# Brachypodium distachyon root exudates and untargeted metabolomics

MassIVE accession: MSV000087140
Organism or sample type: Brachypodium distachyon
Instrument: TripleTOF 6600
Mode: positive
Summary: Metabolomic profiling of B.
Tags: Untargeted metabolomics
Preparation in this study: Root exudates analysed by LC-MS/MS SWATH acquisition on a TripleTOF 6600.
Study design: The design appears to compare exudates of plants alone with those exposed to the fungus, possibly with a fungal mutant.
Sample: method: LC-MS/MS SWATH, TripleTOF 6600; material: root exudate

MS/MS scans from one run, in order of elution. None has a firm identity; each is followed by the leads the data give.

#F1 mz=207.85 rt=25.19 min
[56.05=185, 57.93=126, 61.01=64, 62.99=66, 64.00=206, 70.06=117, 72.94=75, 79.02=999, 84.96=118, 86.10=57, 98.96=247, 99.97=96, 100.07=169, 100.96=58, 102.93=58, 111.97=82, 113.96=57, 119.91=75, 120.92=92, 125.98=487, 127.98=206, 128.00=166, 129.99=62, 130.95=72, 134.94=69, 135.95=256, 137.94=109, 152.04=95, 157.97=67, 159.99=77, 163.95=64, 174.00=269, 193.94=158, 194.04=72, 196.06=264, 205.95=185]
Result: Reads as inorganic or metal-containing ion. Confidence 0.80.

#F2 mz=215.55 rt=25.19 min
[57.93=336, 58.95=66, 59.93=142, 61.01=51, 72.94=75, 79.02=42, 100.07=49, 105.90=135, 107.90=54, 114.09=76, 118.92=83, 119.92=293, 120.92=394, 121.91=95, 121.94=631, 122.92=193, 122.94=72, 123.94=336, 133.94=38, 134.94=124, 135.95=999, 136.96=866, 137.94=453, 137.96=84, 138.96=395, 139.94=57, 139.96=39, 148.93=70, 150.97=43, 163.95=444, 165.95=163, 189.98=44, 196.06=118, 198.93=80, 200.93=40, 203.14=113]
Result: Reads as inorganic or metal-containing ion. Confidence 0.80.

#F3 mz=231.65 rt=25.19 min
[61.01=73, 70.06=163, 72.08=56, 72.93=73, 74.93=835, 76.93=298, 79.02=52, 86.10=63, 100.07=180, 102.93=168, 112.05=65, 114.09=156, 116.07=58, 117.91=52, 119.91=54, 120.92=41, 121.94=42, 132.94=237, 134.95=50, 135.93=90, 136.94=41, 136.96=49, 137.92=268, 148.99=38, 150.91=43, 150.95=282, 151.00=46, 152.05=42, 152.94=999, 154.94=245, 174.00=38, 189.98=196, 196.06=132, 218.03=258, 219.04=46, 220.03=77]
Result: Reads as inorganic or metal-containing ion. Confidence 0.80.

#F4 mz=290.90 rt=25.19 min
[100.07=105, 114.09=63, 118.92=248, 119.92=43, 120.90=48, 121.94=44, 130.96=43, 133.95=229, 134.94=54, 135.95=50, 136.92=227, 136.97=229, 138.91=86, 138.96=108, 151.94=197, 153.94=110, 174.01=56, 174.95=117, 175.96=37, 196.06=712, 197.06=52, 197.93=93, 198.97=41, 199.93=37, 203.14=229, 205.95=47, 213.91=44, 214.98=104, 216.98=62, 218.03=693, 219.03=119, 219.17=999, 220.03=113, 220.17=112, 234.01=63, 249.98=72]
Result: Reads as inorganic or metal-containing ion. A better scan would help confirm this. Confidence 0.78.

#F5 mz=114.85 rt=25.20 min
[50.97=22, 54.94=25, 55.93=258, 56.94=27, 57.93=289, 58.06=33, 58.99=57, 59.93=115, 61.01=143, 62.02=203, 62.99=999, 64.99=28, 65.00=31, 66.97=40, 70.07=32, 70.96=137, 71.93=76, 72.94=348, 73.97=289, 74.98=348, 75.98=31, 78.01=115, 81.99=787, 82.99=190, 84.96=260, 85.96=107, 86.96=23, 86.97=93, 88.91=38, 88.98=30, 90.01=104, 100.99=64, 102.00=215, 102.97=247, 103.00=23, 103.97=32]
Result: Reads as inorganic or metal-containing ion. Confidence 0.80.

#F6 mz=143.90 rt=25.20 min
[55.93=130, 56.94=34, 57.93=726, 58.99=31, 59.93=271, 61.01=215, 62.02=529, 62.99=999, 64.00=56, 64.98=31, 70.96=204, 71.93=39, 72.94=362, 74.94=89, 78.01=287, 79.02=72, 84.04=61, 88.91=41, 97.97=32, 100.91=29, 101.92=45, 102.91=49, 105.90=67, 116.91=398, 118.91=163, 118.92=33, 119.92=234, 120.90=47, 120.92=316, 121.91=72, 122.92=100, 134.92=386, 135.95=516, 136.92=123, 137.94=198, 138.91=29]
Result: Reads as inorganic or metal-containing ion. Confidence 0.80.

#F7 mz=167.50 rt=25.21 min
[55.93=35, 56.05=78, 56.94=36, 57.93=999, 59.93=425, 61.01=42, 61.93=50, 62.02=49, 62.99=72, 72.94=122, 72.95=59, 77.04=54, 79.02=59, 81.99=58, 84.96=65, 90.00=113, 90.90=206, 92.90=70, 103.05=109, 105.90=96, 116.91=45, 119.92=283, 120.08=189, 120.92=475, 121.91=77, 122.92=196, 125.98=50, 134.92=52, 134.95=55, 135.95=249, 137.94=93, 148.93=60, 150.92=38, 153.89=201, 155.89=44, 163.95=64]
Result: Reads as inorganic or metal-containing ion. Confidence 0.80.

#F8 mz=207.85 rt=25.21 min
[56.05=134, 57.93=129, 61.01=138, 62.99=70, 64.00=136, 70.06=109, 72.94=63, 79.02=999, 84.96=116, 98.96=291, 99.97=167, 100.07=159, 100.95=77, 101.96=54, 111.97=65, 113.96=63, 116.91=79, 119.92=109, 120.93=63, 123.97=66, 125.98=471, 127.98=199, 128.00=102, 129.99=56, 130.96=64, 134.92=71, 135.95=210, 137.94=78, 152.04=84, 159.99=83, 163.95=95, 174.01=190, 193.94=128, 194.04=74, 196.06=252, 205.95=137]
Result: Reads as inorganic or metal-containing ion. Confidence 0.80.

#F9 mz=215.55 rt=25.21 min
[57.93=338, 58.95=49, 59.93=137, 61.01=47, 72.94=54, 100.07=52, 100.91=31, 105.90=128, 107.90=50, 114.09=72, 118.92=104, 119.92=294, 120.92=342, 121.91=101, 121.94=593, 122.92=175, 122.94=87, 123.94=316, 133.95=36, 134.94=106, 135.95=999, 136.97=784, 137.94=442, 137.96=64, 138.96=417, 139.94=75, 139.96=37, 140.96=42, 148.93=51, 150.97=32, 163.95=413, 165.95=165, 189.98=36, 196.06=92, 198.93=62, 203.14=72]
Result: Reads as inorganic or metal-containing ion. Confidence 0.80.

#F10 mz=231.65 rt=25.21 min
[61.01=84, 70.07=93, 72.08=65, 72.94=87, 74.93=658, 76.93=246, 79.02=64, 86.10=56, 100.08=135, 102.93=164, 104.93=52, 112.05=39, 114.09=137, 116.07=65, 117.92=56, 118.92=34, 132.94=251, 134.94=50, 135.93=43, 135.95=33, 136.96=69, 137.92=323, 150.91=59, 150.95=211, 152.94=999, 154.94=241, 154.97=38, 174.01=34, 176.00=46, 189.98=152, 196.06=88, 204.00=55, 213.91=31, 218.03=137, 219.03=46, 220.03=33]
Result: Reads as inorganic or metal-containing ion. Confidence 0.80.

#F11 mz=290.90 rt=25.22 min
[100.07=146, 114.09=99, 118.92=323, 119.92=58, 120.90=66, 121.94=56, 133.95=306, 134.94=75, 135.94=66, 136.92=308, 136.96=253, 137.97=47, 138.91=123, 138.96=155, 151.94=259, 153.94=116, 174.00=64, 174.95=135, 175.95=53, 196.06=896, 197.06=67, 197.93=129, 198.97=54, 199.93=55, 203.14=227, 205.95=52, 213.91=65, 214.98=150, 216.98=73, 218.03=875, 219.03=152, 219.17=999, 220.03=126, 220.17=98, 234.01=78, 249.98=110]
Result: Reads as inorganic or metal-containing ion. A better scan would help confirm this. Confidence 0.78.

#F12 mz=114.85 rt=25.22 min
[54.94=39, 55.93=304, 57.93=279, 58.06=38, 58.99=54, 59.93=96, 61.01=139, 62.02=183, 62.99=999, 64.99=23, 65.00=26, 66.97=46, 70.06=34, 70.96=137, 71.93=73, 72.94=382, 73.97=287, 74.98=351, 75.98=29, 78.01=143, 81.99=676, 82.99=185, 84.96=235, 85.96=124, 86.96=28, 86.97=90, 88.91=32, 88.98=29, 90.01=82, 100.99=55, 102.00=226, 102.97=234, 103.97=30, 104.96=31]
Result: Reads as inorganic or metal-containing ion. Confidence 0.80.

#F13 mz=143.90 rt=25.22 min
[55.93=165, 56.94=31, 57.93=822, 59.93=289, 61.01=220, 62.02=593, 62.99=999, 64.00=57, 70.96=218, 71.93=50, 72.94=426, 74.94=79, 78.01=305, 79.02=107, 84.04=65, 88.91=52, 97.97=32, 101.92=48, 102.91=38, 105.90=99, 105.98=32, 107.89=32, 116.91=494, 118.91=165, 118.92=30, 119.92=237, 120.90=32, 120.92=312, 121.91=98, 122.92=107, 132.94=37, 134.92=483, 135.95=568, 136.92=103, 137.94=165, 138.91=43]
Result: Reads as inorganic or metal-containing ion. Confidence 0.80.

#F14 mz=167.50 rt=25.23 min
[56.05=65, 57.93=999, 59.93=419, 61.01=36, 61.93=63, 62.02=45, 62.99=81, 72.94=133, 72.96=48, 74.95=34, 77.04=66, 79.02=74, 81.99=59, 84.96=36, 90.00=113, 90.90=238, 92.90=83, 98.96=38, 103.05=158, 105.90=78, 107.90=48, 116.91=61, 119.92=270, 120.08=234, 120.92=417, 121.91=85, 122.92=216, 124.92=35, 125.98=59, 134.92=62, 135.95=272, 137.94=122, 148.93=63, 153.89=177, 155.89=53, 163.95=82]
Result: Reads as inorganic or metal-containing ion. Confidence 0.80.

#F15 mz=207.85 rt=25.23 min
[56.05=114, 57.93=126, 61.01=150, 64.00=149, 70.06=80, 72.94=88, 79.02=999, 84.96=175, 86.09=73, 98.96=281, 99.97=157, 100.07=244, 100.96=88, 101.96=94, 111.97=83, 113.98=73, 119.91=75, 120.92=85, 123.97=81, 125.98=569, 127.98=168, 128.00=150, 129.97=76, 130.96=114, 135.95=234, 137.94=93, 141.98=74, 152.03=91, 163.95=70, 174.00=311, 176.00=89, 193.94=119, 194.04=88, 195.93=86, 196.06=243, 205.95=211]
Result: Reads as inorganic or metal-containing ion. Confidence 0.80.

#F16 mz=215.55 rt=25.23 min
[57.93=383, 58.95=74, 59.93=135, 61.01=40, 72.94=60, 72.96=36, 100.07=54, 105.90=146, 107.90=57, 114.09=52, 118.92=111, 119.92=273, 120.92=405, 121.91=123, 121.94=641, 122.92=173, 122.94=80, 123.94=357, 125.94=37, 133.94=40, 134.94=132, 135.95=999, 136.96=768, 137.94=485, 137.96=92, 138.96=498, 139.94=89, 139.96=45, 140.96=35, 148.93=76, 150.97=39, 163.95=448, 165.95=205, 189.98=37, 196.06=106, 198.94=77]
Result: Reads as inorganic or metal-containing ion. Confidence 0.80.
